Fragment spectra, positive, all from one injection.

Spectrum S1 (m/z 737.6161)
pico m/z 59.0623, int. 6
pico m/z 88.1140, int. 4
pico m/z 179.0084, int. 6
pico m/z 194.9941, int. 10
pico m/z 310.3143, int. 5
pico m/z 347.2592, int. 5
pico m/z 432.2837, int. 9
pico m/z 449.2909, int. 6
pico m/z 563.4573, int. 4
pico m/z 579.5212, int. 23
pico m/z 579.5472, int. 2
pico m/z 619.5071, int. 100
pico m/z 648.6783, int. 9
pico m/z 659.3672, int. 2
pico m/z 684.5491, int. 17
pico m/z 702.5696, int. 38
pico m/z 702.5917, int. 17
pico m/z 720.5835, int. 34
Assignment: Ion formula probably C47H81N2O4+. Another ion of the same compound would help confirm this. Eluted at 550 s.
Peak assignments: 619.5071 = C42H67O3+; 563.4573 = C37H59N2O2+; 347.2592 = C22H35O3+

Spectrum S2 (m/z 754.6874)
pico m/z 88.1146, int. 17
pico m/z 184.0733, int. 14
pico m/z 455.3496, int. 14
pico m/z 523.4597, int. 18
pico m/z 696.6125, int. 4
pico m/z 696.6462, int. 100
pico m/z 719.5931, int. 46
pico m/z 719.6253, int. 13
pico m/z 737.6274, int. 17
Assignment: Ion formula probably C46H92NO6+. Eluted at 550 s.
Peak assignments: 696.6462 = C43H86NO5+; 696.6125 = C42H82NO6+; 184.0733 = C9H12O4+•

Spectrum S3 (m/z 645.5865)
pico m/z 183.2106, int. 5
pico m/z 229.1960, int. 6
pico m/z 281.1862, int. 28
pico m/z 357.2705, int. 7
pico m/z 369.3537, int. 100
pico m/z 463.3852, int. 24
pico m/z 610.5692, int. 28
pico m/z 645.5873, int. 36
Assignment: Ion formula probably C39H82O4P+. This scan alone may not settle the call. Eluted at 552 s.

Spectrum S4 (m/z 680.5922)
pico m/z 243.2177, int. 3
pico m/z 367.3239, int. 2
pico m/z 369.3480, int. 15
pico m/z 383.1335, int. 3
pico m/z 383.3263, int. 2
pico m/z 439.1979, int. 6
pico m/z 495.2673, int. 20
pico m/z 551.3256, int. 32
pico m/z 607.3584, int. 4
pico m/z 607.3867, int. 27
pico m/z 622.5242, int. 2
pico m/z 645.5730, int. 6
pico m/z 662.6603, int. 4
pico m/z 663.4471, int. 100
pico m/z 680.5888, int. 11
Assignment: Composition C45H78NO3+; not identified further. This scan alone may not settle the call. Some main peaks are unassigned, so the spectrum may be mixed. Eluted at 552 s.

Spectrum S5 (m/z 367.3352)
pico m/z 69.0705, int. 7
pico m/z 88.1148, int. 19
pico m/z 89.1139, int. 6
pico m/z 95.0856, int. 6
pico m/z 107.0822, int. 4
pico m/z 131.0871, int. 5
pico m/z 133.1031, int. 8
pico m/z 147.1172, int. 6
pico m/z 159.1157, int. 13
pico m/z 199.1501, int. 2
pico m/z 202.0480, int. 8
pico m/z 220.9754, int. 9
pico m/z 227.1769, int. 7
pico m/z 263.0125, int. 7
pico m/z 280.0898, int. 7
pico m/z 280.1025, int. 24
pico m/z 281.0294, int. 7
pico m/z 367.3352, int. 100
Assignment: Ion formula probably C27H43+. This scan alone may not settle the call. Eluted at 554 s.

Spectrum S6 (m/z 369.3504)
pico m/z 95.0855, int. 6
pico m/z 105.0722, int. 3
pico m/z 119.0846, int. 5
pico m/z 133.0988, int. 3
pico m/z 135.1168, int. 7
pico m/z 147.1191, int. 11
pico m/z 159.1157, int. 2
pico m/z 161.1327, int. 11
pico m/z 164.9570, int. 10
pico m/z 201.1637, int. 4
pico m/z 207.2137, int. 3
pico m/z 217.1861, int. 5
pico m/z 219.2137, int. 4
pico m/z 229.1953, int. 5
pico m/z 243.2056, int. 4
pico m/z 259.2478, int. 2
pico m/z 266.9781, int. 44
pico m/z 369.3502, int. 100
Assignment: Composition C27H45+; not identified further. This scan alone may not settle the call. Eluted at 554 s.

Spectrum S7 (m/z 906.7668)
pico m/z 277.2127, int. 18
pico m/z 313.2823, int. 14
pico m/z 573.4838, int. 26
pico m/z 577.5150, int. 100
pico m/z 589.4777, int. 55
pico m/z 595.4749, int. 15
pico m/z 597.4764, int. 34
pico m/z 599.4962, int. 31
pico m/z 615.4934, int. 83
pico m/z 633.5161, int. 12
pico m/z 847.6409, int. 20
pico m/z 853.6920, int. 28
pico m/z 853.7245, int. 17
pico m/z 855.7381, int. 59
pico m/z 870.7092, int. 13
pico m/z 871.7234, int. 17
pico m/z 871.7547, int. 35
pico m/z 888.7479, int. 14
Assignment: Composition C55H104NO8+; not identified further. This scan alone may not settle the call. Eluted at 556 s.

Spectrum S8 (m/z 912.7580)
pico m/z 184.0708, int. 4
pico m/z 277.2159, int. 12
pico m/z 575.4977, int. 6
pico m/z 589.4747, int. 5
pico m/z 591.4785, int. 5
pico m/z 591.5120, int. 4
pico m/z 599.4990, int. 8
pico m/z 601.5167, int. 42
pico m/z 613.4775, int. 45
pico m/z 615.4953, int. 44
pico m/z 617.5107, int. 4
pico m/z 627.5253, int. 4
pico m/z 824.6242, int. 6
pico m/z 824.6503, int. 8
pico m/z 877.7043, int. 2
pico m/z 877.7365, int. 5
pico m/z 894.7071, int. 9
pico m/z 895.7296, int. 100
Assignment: Composition C57H102NO7+; not identified further. Eluted at 556 s.

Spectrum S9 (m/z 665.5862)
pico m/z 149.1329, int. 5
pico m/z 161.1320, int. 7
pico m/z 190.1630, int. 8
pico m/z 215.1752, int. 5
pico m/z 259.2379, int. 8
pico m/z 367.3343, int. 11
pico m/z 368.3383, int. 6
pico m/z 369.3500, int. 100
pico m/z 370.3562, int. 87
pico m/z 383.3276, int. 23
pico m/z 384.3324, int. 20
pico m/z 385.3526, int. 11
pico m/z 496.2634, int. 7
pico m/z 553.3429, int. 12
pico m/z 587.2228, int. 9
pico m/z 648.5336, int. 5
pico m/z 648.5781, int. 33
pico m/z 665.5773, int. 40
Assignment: Ion formula probably C45H77O3+. This scan alone may not settle the call. Eluted at 557 s.

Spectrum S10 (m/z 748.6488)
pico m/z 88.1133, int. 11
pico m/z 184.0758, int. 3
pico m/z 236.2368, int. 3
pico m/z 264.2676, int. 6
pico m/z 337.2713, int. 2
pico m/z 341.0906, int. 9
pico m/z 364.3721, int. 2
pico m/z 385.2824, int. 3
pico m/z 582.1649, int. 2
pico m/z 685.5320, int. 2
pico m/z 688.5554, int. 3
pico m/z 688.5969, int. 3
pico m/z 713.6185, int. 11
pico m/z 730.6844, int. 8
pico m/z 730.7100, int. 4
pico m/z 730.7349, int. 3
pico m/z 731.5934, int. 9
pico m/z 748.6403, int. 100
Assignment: Losses from the precursor: H2O + NH3 to 713.6185. Eluted at 560 s.

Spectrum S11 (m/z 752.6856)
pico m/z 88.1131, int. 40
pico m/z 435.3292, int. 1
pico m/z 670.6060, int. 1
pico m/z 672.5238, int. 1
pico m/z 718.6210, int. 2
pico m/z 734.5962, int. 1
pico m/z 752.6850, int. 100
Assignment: Ranked ion formulas (unconfirmed): C50H90NO3+ 0.50. By mass alone: 88.1131 C5H14N+. Eluted at 561 s.

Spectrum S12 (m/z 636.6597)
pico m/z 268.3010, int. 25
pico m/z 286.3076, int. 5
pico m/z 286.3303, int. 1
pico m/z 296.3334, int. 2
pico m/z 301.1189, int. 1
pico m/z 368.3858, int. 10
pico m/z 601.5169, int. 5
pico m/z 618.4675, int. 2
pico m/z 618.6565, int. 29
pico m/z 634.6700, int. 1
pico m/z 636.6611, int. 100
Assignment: Ion C42H86NO2+, likely [M+H]+ of C42H85NO2; structure open. This scan alone may not settle the call. Eluted at 562 s.
Chance of each structure for C42H85NO2 [M+H]+: N-[(2S,3R)-3-hydroxyoctadecan-2-yl]tetracosanamide, CCCCCCCCCCCCCCCCCCCCCCCC(=O)NC(C)C(O)CCCCCCCCCCCCCCC, p=0.17; N-(1-hydroxyoctadecan-2-yl)tetracosanamide, CCCCCCCCCCCCCCCCCCCCCCCC(=O)NC(CO)CCCCCCCCCCCCCCCC, p=0.06; not listed, p=0.77
Peak assignments: 636.6611 = C42H86NO2+ precursor; 618.6565 = C42H84NO+; 268.3010 = C18H38N+

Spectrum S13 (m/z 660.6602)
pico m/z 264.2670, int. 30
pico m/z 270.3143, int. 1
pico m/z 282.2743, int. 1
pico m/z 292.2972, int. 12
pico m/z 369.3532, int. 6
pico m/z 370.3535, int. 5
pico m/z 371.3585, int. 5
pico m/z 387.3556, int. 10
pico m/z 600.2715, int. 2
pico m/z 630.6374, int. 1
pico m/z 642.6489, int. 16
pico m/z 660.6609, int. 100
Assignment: Composition C44H86NO2+; not identified further. Eluted at 562 s.

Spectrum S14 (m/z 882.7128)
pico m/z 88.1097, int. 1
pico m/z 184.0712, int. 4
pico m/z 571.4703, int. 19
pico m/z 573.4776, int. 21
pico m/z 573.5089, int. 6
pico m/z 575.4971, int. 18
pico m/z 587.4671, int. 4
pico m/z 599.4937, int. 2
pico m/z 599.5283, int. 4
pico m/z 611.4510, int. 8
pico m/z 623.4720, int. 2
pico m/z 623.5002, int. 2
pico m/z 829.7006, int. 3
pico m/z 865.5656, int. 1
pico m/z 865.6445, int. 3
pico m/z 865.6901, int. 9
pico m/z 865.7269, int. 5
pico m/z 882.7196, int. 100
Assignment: Ion formula probably C55H96NO7+. This scan alone may not settle the call. Eluted at 563 s.
Peak assignments: 882.7196 = C55H96NO7+ precursor; 865.6901 = C55H93O7+; 623.5002 = C41H67O4+; 611.4510 = C38H61NO5+•; 587.4671 = C37H63O5+; 573.5089 = C34H69O6+; 573.4776 = C36H63NO4+•; 571.4703 = C37H63O4+

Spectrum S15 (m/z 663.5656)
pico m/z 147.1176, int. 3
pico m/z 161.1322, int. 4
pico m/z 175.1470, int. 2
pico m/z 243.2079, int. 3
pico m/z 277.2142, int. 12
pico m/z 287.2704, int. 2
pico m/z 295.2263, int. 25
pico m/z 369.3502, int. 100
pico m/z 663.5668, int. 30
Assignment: Ion C45H75O3+, likely [M+H]+ of C45H74O3; structure open. Class: Steroids and steroid derivatives. Eluted at 567 s.
Chance of each structure for C45H74O3 [M+H]+: CCCCCc1oc(CCCCCCC(=O)OC2CCC3(C)C(=CCC4C3CCC3(C)C(C(C)CCCC(C)C)CCC43)C2)c(C)c1C, p=0.14; not listed, p=0.86
Peak assignments: 663.5668 = C45H75O3+ precursor; 369.3502 = C27H45+; 295.2263 = C18H31O3+; 161.1322 = C12H17+

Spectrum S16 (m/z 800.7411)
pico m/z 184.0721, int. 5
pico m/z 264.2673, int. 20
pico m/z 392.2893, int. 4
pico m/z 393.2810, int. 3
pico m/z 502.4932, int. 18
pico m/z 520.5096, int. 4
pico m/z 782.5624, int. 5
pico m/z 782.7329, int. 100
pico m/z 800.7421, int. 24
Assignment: Ion formula probably C52H98NO4+. This scan alone may not settle the call. Eluted at 568 s.

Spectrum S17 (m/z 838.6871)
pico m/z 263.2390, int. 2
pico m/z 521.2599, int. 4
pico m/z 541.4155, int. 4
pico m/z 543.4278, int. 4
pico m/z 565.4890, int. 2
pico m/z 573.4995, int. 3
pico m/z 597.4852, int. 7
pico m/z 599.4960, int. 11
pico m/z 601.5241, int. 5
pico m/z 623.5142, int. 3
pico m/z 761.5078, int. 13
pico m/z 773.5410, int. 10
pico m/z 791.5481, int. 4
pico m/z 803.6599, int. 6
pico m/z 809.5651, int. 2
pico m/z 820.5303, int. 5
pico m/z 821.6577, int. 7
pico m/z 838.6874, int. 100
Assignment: Ion formula probably C53H92NO6+. Eluted at 568 s.

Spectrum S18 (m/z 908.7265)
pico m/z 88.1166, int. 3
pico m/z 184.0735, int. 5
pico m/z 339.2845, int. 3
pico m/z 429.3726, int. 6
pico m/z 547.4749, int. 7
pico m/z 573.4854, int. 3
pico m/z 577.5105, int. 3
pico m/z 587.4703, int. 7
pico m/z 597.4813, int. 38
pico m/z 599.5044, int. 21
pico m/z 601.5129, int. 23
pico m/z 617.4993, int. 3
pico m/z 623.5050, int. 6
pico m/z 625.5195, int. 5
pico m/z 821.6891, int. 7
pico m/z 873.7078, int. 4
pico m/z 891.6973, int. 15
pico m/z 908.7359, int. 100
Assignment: Composition C57H98NO7+; not identified further. Eluted at 568 s.

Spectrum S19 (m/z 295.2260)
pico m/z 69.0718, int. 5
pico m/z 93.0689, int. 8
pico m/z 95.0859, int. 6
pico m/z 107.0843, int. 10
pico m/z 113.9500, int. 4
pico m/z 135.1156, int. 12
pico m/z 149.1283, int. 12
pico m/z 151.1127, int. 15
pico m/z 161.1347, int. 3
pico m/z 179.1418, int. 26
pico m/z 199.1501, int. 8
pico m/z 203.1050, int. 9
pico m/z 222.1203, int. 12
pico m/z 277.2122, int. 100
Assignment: Composition C18H31O3+; not identified further. This scan alone may not settle the call. Eluted at 570 s.

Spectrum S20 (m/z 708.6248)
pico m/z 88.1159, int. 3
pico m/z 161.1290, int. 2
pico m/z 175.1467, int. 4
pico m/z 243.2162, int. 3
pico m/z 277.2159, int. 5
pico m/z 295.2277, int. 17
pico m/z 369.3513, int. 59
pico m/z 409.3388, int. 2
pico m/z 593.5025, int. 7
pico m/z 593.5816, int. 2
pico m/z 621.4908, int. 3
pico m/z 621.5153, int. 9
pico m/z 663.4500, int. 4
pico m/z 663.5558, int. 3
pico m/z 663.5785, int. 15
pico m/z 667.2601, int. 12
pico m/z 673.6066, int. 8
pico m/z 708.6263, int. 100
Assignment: Ion C47H82NO3+, likely [M+NH4]+ of C47H78O3; structure open. This scan alone may not settle the call. Eluted at 570 s.
Peak assignments: 708.6263 = C47H82NO3+ precursor; 369.3513 = C27H45+; 295.2277 = C18H31O3+; 277.2159 = C18H29O2+

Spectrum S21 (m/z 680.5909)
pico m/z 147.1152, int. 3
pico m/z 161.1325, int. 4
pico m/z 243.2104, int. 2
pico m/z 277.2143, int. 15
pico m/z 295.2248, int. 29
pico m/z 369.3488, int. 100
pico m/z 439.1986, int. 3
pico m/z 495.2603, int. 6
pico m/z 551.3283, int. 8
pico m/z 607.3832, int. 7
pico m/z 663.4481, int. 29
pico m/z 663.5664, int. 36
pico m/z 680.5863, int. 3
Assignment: Composition C45H78NO3+; not identified further. This scan alone may not settle the call. Eluted at 572 s.

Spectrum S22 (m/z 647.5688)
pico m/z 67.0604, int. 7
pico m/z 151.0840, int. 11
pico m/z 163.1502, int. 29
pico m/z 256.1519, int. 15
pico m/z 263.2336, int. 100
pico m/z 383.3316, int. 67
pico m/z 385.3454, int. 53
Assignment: Ion formula probably C40H75N2O4+. Eluted at 575 s.
Peak assignments: 385.3454 = C27H45O+; 263.2336 = C13H31N2O3+

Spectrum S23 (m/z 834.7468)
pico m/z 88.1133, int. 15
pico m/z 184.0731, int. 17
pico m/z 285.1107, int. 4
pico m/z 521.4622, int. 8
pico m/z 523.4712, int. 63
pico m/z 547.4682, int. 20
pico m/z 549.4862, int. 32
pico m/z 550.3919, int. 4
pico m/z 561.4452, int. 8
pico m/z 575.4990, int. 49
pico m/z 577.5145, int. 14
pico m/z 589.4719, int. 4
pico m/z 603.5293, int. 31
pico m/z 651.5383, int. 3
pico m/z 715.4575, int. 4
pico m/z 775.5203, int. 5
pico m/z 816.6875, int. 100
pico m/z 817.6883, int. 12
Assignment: Composition C52H100NO6+; not identified further. This scan alone may not settle the call. Eluted at 578 s.

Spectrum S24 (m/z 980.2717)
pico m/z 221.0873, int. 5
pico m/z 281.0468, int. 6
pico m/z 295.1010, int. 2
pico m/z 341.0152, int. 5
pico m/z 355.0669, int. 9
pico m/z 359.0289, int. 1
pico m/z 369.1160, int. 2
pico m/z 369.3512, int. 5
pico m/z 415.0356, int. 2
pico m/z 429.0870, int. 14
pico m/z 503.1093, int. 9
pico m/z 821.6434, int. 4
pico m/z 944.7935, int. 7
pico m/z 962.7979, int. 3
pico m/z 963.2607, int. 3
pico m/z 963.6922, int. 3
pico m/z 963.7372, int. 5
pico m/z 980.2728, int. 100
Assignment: Reads as siloxane background ion. Eluted at 584 s.

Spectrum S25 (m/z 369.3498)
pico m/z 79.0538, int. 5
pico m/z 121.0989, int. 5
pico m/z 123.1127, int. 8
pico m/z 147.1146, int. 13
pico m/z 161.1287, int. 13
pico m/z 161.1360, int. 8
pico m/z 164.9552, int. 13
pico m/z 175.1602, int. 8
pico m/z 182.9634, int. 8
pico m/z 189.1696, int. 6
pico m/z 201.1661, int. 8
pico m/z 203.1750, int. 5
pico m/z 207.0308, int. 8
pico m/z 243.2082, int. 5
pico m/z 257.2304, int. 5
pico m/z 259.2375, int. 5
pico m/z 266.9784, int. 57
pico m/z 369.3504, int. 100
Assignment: Composition C27H45+; not identified further. This scan alone may not settle the call. Eluted at 585 s.

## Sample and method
Source: Homo sapiens
Clinical group: control
Material: plasma
Project: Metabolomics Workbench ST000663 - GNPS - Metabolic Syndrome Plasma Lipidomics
Keywords: Metabolomics Workbench, ST000663, MS analysis
